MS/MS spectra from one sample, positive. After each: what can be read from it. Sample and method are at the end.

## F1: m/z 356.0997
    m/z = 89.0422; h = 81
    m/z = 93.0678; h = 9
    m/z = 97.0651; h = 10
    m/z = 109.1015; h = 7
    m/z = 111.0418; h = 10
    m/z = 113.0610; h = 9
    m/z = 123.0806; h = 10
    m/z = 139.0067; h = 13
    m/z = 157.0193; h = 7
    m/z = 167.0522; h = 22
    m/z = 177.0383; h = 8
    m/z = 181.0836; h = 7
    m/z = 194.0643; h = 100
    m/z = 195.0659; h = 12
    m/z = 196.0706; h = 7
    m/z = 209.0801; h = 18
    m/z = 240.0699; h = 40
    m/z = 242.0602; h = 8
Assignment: Low-mass fragments fit 109.1015 C8H13+, 97.0651 C6H9O+. No confident formula. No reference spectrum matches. It comes off at 4.7 min.

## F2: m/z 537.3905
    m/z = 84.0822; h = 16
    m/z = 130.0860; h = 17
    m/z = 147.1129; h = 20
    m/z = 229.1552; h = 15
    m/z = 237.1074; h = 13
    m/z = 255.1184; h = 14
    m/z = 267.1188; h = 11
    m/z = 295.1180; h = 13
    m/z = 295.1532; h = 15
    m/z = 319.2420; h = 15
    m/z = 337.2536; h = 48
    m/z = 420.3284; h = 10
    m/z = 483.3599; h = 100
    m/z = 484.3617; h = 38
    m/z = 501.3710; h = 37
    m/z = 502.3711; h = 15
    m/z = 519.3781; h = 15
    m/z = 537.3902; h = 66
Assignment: [M+H]+ of C30H52N2O6; best candidate, uncertain: Lys-CA, CC(CCC(=O)NC(CCCCN)C(=O)O)C1CCC2C3C(O)CC4CC(O)CCC4(C)C3CC(O)C12C. Class: Steroids and steroid derivatives. It comes off at 4.9 min.
Annotated peaks: 130.0860 C6H12NO2+; 147.1129 C6H15N2O2+; 229.1552 C11H21N2O3+; 267.1188 C21H15+; 295.1180 C15H19O6+; 420.3284 C29H42NO+; 483.3599 C30H47N2O3+ (loss of 3 H2O); 501.3710 C30H49N2O4+ (loss of 2 H2O); 537.3902 precursor
Chance of each structure for C30H52N2O6 [M+H]+: Lys-CA, CC(CCC(=O)NC(CCCCN)C(=O)O)C1CCC2C3C(O)CC4CC(O)CCC4(C)C3CC(O)C12C 52%; something else 48%

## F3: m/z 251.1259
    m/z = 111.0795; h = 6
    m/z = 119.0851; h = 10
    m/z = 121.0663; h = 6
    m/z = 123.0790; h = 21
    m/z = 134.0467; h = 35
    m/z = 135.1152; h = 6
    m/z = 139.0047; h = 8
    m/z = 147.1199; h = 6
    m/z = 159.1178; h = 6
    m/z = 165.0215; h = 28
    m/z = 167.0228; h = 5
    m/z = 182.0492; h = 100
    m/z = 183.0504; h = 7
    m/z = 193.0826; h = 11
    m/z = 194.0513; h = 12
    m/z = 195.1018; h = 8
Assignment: Low-mass fragments fit 134.0467 C5H4N5+. No confident formula. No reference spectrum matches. It comes off at 5.0 min.

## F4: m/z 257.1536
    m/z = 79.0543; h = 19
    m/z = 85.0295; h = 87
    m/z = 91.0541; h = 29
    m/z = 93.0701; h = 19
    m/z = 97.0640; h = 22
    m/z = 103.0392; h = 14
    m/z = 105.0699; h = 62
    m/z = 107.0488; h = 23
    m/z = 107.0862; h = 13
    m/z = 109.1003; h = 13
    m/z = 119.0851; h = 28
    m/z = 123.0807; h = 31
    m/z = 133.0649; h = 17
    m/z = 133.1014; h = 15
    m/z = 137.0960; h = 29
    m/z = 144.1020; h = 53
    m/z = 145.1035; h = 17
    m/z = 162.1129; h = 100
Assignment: Low-mass fragments fit 133.1014 C10H13+, 107.0862 C8H11+, 105.0699 C8H9+, 93.0701 C7H9+, 91.0541 C7H7+, 79.0543 C6H7+. No confident formula. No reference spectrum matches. It comes off at 5.1 min.

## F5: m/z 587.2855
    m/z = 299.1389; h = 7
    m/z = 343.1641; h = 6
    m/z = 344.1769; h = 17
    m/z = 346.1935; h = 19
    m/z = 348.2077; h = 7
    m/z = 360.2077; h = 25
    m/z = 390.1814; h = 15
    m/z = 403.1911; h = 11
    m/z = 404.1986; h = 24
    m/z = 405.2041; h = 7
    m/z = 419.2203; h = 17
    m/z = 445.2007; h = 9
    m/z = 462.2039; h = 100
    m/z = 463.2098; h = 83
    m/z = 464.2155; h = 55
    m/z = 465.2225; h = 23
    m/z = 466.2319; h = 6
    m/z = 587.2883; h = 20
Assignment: Ion C33H39N4O6+, likely [M+H]+ of C33H38N4O6; structure open. Class: Tetrapyrroles and derivatives. It comes off at 5.2 min.
Annotated peaks: 299.1389 C17H19N2O3+; 343.1641 C14H23N4O6+; 344.1769 C22H22N3O+; 346.1935 C22H24N3O+; 348.2077 C22H26N3O+; 360.2077 C23H26N3O+; 390.1814 C23H24N3O3+; 403.1911 C26H27O4+; 404.1986 C24H26N3O3+; 419.2203 C22H31N2O6+; 462.2039 C26H28N3O5+; 463.2098 C26H29N3O5+•; 587.2883 precursor
Chance of each structure for C33H38N4O6 [M+H]+: C=CC1=C(C)C(=O)NC1=CC1=NC(=Cc2[nH]c(CC3NC(=O)C(CC)=C3C)c(C)c2CCC(=O)O)C(CCC(=O)O)=C1C (in silico) 12%; something else 88%

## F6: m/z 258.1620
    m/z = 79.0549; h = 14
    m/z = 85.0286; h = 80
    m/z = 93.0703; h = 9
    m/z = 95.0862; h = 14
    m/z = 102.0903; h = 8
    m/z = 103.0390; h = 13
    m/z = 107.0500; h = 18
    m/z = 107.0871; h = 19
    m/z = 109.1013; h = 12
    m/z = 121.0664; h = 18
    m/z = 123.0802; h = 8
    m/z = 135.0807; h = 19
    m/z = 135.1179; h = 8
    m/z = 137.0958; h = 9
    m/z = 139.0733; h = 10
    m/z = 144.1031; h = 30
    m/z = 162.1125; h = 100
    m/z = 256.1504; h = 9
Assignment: Low-mass fragments fit 135.1179 C10H15+, 109.1013 C8H13+, 107.0500 C7H7O+, 95.0862 C7H11+, 93.0703 C7H9+, 79.0549 C6H7+. No confident formula. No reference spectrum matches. It comes off at 5.4 min.

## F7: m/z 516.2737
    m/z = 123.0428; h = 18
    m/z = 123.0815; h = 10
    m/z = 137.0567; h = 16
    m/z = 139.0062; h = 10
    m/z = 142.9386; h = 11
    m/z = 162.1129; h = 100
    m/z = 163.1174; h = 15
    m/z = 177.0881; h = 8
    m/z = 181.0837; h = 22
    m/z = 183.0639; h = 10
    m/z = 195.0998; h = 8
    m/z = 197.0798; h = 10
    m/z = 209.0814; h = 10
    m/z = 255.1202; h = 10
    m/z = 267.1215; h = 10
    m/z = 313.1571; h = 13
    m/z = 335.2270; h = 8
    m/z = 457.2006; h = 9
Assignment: Low-mass fragments fit 162.1129 C7H16NO3+. No confident formula. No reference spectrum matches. It comes off at 5.4 min.

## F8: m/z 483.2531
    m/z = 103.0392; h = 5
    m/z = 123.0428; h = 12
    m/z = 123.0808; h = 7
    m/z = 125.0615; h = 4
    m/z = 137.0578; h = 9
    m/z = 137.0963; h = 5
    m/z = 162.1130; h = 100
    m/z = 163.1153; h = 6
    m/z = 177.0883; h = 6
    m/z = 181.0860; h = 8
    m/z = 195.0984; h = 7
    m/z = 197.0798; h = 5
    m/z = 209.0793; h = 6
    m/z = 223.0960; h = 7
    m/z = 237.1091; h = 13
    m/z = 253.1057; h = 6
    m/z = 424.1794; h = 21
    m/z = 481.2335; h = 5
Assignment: Neutral losses: C3H9N to 424.1794. Low-mass fragments fit 162.1130 C7H16NO3+, 103.0392 C4H7O3+. No confident formula. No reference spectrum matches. It comes off at 5.7 min.

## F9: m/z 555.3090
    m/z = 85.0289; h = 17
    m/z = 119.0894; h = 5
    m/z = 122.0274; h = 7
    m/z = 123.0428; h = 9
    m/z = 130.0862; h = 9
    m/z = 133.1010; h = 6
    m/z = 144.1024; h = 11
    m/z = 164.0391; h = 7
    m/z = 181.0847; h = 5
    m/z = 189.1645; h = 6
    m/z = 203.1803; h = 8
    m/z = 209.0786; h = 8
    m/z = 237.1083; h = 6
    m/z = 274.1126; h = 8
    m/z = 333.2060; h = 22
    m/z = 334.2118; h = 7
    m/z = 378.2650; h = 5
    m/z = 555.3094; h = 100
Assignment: Low-mass fragments fit 144.1024 C7H14NO2+, 133.1010 C10H13+, 85.0289 C4H5O2+. No confident formula. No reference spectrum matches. It comes off at 5.8 min.

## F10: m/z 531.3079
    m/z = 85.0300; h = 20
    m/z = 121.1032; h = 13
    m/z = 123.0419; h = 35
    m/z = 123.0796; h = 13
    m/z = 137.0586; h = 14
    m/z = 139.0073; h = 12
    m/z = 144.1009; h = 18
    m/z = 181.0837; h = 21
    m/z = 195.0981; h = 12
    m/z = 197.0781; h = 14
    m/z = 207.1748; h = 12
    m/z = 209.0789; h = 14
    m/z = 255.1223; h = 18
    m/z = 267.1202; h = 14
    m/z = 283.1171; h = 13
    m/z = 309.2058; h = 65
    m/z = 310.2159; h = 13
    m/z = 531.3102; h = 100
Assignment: No confident formula. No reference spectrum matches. It comes off at 5.8 min.

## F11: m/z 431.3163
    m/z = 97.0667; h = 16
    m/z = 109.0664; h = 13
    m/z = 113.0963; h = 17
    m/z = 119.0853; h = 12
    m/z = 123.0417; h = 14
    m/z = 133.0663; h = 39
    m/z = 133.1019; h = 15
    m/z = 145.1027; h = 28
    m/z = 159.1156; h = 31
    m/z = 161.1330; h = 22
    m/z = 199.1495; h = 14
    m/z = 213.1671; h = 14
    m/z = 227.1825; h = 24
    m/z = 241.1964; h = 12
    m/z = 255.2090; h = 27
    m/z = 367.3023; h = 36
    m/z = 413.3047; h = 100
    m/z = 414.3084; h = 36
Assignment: Ion formula probably C27H43O4+. This ion alone may not settle the call. It comes off at 6.0 min.

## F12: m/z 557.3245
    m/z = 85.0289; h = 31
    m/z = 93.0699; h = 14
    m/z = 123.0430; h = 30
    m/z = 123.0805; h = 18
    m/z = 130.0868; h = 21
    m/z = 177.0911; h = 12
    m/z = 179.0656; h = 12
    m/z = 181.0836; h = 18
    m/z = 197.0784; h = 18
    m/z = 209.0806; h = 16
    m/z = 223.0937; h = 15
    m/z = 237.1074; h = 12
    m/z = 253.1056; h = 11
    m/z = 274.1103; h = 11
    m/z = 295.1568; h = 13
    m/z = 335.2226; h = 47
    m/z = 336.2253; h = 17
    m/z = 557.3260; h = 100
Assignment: Low-mass fragments fit 130.0868 C6H12NO2+, 93.0699 C7H9+, 85.0289 C4H5O2+. No confident formula. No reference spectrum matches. It comes off at 6.0 min.

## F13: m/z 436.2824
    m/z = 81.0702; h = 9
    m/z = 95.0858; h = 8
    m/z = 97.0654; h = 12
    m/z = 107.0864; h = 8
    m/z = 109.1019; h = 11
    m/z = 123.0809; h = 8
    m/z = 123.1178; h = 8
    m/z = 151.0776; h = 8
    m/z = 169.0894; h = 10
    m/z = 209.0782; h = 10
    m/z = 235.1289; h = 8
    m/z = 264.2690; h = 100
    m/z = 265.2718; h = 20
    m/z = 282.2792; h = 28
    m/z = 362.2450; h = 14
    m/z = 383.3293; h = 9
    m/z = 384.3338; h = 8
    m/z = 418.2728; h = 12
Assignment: A weak lead: LPE O-16:2, C21H42NO6P, [M+H]+. It comes off at 6.7 min.
Annotated peaks: 81.0702 C6H9+; 95.0858 C7H11+; 97.0654 C6H9O+; 107.0864 C8H11+; 109.1019 C8H13+; 123.1178 C9H15+; 264.2690 C18H34N+; 282.2792 C18H36NO+; 418.2728 C21H41NO5P+ (loss of H2O)

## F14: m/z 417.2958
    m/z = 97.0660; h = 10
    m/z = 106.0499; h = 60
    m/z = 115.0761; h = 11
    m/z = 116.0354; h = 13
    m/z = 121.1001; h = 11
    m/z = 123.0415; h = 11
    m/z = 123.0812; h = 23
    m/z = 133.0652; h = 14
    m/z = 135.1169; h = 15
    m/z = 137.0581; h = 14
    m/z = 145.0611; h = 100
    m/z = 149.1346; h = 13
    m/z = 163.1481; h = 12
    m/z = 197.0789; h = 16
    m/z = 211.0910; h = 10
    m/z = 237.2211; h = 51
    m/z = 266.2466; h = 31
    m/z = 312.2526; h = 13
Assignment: Low-mass fragments fit 163.1481 C12H19+, 145.0611 C5H9N2O3+, 135.1169 C10H15+, 115.0761 C6H11O2+, 106.0499 C3H8NO3+. No confident formula. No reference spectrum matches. It comes off at 6.8 min.

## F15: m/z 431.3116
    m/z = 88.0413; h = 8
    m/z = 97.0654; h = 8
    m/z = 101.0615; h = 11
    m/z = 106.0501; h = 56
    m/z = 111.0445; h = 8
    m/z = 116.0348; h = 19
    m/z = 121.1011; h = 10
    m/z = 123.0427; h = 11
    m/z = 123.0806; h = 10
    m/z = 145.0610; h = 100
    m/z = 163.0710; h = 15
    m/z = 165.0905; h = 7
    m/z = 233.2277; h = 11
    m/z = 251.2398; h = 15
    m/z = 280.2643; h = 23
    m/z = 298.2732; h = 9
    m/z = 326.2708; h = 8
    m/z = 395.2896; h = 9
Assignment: Tentatively N-3-hydroxy-13-methyl-hexadecanoyl glycyl-serine, CC(C)CCCCCCCCCCCC(O)CC(=O)NCC(=O)NC(CO)C(=O)O or a related isomer (C22H42N2O6, [M+H]+). Class: Carboxylic acids and derivatives. It comes off at 7.0 min.
Annotated peaks: 97.0654 C6H9O+; 106.0501 C3H8NO3+; 111.0445 C6H7O2+; 116.0348 C4H6NO3+; 145.0610 C5H9N2O3+; 163.0710 C5H11N2O4+; 233.2277 C17H29+; 280.2643 C18H34NO+; 326.2708 C19H36NO3+
Chance of each structure for C22H42N2O6 [M+H]+: N-3-hydroxy-13-methyl-hexadecanoyl glycyl-serine, CC(C)CCCCCCCCCCCC(O)CC(=O)NCC(=O)NC(CO)C(=O)O 61%; CCCCCCCCCCCCCCC(O)CC(=O)NCC(=O)NC(CO)C(=O)O (in silico) 4%; something else 35%

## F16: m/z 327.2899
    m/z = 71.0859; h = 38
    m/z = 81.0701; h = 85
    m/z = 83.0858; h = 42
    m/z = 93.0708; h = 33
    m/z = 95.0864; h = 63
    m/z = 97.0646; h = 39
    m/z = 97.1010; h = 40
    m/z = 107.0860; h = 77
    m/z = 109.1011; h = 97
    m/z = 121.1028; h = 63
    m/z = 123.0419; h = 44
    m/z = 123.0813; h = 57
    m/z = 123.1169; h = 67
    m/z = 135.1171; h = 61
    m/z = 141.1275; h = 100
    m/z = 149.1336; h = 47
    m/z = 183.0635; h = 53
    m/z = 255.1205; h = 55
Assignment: Ion C20H39O3+, likely [M+H]+ of C20H38O3; structure open. It comes off at 9.0 min.
Annotated peaks: 71.0859 C5H11+; 81.0701 C6H9+; 83.0858 C6H11+; 93.0708 C7H9+; 95.0864 C7H11+; 97.0646 C6H9O+; 97.1010 C7H13+; 107.0860 C8H11+; 109.1011 C8H13+; 123.1169 C9H15+; 135.1171 C10H15+; 141.1275 C9H17O+; 149.1336 C11H17+

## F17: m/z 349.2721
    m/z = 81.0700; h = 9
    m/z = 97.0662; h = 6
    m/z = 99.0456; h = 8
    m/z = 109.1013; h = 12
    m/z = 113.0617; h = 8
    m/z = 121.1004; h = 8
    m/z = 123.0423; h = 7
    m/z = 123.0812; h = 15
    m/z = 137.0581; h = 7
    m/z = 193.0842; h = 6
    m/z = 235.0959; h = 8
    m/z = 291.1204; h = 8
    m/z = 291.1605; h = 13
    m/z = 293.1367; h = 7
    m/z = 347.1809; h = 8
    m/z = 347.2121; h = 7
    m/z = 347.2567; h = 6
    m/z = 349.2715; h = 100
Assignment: Ion formula probably C20H38NaO3+. This ion alone may not settle the call. It comes off at 9.0 min.

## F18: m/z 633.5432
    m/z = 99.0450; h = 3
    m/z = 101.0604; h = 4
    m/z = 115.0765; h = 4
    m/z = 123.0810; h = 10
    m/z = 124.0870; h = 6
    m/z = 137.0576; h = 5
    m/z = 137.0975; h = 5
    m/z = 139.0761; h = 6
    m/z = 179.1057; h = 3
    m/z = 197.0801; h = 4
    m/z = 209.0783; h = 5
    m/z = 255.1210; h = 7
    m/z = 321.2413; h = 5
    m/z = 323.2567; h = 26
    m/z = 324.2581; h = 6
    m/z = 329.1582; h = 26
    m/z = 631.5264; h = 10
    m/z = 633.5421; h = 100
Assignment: Low-mass fragments fit 124.0870 C6H10N3+, 115.0765 C6H11O2+, 101.0604 C5H9O2+, 99.0450 C5H7O2+. No confident formula. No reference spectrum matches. It comes off at 11.8 min.

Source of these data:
Source given for the study: Homo sapiens
Mass spectrometer: maXis
Extract: ethanol
Method: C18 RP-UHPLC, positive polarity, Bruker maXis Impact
Study: CIAO C18-LC-MS/MS Positive Polarity
Accession: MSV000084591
